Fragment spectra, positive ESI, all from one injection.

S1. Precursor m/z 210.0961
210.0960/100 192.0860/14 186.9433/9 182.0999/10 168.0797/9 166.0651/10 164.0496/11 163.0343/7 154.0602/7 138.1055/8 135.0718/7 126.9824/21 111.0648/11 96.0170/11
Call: Precursor loses CO to 182.0999. Eluted at 67 s.

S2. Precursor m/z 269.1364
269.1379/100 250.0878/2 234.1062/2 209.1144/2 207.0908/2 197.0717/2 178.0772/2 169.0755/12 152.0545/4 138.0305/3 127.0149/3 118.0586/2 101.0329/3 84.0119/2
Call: Precursor loses C2H4O2 to 209.1144. Eluted at 36 s.

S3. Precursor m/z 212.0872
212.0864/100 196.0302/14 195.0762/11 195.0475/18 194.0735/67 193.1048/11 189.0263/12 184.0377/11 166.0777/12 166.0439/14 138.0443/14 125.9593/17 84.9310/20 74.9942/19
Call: Precursor loses C2H6O to 166.0439. Eluted at 57 s.

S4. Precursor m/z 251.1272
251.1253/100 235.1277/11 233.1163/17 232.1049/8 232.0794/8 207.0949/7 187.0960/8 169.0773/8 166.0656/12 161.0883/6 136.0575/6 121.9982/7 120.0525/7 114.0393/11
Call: Precursor loses H2O to 233.1163. Eluted at 49 s.

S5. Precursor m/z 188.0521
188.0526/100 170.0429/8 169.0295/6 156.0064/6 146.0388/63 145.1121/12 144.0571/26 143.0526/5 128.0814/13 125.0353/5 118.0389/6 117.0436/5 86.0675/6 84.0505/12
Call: Probably not a sample metabolite as such: calcium adduct ion, CaC10H12O+. A better scan would help confirm this. (p = 0.70). Eluted at 51 s.

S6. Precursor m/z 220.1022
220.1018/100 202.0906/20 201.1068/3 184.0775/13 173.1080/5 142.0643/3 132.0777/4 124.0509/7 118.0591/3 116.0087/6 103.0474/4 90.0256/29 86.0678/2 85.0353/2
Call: Precursor loses H2O to 202.0906. Eluted at 37 s.

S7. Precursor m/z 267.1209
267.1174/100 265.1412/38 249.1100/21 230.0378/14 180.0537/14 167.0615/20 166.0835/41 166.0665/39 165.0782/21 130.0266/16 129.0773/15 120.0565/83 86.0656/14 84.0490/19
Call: Precursor loses H2O to 249.1100. Eluted at 57 s.

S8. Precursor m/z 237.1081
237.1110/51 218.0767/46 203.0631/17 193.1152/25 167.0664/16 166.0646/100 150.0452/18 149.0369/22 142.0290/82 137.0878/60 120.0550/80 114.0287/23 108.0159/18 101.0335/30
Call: Fragments with one fitting formula: 120.0550 C6H6N3+. Eluted at 56 s.

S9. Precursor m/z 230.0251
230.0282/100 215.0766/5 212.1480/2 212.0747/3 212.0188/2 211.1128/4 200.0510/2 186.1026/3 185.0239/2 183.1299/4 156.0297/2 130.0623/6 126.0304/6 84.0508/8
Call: Fragments with one fitting formula: 156.0297 C6H6NO4+. Eluted at 39 s.

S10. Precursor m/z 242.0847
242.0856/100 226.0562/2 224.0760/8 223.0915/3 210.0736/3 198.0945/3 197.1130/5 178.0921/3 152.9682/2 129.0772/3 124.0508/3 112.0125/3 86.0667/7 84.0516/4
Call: Precursor loses CO2 to 198.0945. Eluted at 35 s.

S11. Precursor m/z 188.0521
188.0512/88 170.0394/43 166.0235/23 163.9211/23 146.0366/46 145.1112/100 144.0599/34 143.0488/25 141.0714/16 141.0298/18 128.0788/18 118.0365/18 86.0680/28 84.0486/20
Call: Probably not a sample metabolite as such: calcium adduct ion, CaC10H12O+. A better scan would help confirm this. (p = 0.70). Eluted at 51 s.

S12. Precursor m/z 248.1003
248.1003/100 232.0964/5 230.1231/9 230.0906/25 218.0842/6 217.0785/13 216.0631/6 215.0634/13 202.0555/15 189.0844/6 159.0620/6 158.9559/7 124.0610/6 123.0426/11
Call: Unknown. Eluted at 60 s.

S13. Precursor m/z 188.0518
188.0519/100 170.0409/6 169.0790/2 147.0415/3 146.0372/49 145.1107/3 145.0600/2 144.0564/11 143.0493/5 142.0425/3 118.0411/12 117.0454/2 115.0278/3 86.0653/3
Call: Probably not a sample metabolite as such: calcium adduct ion, CaC10H12O+. (p = 0.72). Eluted at 52 s.

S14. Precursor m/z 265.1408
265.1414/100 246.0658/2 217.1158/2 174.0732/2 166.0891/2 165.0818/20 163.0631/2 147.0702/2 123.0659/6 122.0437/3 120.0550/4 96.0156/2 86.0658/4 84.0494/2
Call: Fragments with one fitting formula: 120.0550 C6H6N3+. Eluted at 50 s.

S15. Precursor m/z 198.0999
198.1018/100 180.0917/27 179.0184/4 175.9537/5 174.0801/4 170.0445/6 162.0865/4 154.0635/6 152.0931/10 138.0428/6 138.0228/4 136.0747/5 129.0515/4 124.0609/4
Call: Precursor loses CH2O2 to 152.0931. Eluted at 67 s.

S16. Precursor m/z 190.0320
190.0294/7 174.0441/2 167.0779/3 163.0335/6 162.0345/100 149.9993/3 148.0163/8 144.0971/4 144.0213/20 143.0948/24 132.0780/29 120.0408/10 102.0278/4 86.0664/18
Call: Probably not a sample metabolite as such: iron adduct ion, FeC9H12N+. (p = 0.51). Eluted at 42 s.

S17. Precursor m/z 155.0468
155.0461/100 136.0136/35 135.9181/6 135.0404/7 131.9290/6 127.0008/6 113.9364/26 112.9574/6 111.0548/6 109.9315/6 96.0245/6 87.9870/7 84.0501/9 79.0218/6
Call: Precursor loses HF to 135.0404. Eluted at 46 s.

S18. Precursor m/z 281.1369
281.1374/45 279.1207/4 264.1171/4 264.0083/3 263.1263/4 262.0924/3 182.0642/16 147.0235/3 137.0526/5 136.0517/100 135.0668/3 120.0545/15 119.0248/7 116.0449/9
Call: Unassigned. Eluted at 40 s.

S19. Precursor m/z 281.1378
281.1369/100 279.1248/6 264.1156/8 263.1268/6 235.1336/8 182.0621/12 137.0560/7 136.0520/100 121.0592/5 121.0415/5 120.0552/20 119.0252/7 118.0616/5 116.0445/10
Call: Fragments with one fitting formula: 120.0552 C6H6N3+. Formula candidates: C11H17N6O3+ (42% of fragment height). Eluted at 37 s.

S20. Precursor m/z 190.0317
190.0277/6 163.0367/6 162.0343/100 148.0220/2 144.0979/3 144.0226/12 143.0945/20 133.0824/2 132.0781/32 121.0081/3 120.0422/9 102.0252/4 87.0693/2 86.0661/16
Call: Probably not a sample metabolite as such: iron adduct ion, FeC9H12N+. (p = 0.51). Eluted at 41 s.

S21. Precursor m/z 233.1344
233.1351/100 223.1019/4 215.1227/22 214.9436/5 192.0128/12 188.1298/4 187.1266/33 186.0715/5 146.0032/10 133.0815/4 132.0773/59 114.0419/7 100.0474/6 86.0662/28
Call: Precursor loses H2O to 215.1227, CH2O2 to 187.1266. Eluted at 33 s.

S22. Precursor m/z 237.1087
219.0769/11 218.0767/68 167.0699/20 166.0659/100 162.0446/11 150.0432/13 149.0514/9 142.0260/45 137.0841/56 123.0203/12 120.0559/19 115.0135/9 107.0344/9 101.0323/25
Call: Unknown. Eluted at 57 s.

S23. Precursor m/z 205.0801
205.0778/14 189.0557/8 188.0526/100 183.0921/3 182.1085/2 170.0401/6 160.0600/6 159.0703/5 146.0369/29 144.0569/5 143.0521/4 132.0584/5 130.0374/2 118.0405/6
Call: Precursor loses NH3 to 188.0526. Formula candidates: C11H13N2S+ (20% of fragment height). Eluted at 51 s.

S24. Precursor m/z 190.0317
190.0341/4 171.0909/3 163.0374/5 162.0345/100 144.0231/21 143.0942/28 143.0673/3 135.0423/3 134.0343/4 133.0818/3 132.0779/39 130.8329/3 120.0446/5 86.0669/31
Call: Probably not a sample metabolite as such: iron adduct ion, FeC9H12N+. (p = 0.51). Eluted at 40 s.

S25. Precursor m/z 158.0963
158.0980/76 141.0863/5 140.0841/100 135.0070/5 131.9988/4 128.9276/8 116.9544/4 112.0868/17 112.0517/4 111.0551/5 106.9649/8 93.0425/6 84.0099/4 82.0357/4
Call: Precursor loses H2O to 140.0841. Eluted at 62 s.

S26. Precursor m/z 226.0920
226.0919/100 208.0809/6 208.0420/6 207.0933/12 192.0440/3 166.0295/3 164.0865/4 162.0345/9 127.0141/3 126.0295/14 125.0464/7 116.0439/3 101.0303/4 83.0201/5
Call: Precursor loses H2O to 208.0809. Eluted at 41 s.

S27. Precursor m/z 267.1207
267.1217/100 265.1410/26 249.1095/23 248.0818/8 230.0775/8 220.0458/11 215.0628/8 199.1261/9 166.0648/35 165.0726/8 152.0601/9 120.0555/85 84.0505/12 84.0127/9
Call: Precursor loses H2O to 249.1095. Fragments with one fitting formula: 120.0555 C6H6N3+. Eluted at 58 s.

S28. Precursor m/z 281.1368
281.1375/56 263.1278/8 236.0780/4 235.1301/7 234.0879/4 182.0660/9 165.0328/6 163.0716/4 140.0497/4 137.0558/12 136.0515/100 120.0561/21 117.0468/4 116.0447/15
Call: Unknown. Eluted at 38 s.

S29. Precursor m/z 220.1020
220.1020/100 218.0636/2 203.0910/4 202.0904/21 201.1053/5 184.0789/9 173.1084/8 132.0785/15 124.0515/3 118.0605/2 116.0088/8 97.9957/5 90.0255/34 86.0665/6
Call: Precursor loses H2O to 202.0904, 2 H2O to 184.0789. Eluted at 34 s.

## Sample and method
Organism: Homo sapiens
MS platform: maXis
Material: feces on swab
Treatment: storage in 95% ethanol
Data set: 20200205 FecalKit LCMS Evaluation
